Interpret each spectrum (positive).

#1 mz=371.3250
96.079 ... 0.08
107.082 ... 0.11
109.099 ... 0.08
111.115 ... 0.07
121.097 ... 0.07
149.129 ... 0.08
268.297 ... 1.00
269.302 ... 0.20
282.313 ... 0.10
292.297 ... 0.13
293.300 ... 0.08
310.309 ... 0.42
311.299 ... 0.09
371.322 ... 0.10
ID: Fragment formulas: 310.309 C20H40NO+, 149.129 C6H17N2O2+, 107.082 C3H11N2O2+. Tentative composition C21H43N2O3+. RT = 376 s

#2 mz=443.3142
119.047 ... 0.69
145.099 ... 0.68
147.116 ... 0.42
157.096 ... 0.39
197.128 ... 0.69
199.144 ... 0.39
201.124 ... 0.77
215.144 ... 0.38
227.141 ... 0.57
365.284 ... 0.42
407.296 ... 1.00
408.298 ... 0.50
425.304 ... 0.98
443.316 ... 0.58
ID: Peaks explained: 425.304 C28H41O3+, 407.296 C28H39O2+. Tentative composition C28H43O4+. RT = 377 s

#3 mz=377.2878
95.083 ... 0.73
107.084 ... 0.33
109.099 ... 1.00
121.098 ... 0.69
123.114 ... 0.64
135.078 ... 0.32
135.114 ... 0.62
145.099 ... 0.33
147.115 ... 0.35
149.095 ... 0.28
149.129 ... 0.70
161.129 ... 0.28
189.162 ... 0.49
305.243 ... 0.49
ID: Tentative composition C20H41O6+. Another ion of the same compound would help confirm this. Some main peaks are unassigned, so the spectrum may be mixed. RT = 241 s

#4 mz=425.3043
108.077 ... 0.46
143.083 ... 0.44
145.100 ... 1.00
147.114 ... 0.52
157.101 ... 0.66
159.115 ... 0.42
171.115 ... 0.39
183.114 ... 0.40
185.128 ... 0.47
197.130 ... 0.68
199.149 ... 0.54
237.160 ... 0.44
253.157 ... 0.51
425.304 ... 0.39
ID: Tentative composition C28H41O3+. A better scan would help confirm this. Some main peaks are unassigned, so the spectrum may be mixed. RT = 400 s

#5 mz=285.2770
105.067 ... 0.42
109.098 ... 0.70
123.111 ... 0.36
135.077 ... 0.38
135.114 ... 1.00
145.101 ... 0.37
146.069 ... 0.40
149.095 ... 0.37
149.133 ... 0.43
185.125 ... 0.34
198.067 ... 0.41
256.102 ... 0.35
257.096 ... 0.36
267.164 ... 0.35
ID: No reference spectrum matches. No formula scored well. RT = 238 s

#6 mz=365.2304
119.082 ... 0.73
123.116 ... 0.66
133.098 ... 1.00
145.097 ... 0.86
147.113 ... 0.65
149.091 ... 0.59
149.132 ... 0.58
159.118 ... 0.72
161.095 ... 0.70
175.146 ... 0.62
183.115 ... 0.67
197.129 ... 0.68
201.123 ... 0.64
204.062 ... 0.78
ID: Fragments: 159.118 C12H15+, 149.132 C11H17+, 123.116 C9H15+. Tentative composition C21H33O5+. Some main peaks are unassigned, so the spectrum may be mixed. RT = 243 s

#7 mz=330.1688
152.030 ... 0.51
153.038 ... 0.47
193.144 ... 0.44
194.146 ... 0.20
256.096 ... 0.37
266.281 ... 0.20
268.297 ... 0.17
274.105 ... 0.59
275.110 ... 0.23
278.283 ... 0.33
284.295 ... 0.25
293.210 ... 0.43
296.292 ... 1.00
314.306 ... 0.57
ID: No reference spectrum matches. No formula scored well. RT = 349 s

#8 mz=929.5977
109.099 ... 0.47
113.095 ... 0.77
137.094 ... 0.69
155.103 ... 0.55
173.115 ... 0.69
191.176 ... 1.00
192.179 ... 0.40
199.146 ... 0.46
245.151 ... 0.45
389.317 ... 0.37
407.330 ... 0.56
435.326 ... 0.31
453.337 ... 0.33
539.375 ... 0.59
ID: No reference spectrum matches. No formula scored well. RT = 344 s

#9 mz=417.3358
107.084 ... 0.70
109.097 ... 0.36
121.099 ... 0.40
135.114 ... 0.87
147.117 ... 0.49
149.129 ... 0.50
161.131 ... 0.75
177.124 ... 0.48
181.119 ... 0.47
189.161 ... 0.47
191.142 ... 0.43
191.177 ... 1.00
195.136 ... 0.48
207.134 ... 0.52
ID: Tentative composition C27H45O3+. Another ion of the same compound would help confirm this. Some main peaks are unassigned, so the spectrum may be mixed. RT = 410 s

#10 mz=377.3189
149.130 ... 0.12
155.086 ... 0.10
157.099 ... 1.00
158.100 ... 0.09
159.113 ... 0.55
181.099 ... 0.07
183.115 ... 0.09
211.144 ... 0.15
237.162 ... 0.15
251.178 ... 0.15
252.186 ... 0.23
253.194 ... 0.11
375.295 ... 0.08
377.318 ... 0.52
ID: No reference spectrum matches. No formula scored well. Small ions: 155.086 C12H11+. RT = 379 s

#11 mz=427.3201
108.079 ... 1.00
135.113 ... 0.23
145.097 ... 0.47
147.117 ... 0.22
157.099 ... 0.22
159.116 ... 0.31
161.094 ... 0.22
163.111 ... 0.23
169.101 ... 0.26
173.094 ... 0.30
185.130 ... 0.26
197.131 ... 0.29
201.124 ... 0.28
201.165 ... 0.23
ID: Main product ions: 169.101 C13H13+, 163.111 C11H15O+, 159.116 C12H15+, 147.117 C11H15+. Tentative composition C28H43O3+. Some main peaks are unassigned, so the spectrum may be mixed. RT = 402 s

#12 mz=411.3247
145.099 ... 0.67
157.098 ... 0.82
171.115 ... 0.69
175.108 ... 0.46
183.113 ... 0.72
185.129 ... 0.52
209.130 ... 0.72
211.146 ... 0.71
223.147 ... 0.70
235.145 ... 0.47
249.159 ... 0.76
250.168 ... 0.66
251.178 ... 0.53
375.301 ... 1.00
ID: Tentative composition C28H43O2+. A better scan would help confirm this. Some main peaks are unassigned, so the spectrum may be mixed. RT = 395 s

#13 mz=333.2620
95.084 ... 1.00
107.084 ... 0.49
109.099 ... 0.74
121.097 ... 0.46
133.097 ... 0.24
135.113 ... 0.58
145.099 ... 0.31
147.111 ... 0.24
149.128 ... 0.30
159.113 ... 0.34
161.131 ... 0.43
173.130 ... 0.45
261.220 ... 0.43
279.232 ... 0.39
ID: Ion formula C18H37O5+; adduct and structure open. A better scan would help confirm this. Some main peaks are unassigned, so the spectrum may be mixed. RT = 260 s

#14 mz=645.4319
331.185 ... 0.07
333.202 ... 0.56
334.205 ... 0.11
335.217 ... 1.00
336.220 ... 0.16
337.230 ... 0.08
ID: Likely formula C36H62O8 ([M+Na]+, ion C36H62NaO8+). A better scan would help confirm this. (p = 0.90). RT = 319 s

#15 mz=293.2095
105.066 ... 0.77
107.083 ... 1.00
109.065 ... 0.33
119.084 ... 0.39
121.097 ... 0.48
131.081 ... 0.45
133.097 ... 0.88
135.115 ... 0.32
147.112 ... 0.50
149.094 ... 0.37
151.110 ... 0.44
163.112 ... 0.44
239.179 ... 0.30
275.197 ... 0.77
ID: Fragment formulas: 163.112 C11H15O+, 109.065 C7H9O+. Tentative composition C18H29O3+. Some main peaks are unassigned, so the spectrum may be mixed. RT = 252 s

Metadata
Sample origin: Atta texana
Mass spectrometer: maXis
Sample: setting: fungus garden layer A; extract: dichloromethane-methanol (2:1); material: fungus garden; method: C18 reversed phase LC, maXis Q-TOF, ESI positive
Project: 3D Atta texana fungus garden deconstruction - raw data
